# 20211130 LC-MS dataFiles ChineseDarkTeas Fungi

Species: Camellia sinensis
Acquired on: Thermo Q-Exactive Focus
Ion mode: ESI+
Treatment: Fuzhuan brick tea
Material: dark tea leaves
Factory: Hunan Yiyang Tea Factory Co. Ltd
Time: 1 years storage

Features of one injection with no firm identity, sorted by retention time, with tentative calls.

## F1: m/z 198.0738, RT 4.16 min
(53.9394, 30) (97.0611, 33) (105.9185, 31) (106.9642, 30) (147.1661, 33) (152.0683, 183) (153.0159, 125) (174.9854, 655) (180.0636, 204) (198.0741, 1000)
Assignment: Likely formula C7H13NO4 ([M+Na]+, ion C7H13NNaO4+).

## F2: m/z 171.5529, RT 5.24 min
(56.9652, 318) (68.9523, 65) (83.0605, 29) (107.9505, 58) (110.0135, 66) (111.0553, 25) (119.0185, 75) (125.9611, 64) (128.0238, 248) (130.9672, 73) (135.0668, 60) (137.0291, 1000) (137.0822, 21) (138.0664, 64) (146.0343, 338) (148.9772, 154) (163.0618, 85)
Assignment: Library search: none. No confident formula.

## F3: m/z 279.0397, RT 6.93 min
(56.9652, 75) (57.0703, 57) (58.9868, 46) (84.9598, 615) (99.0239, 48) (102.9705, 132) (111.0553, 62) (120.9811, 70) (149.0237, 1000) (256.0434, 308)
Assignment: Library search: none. No confident formula. Small ions: 111.0553 C5H7N2O+, 57.0703 C4H9+.
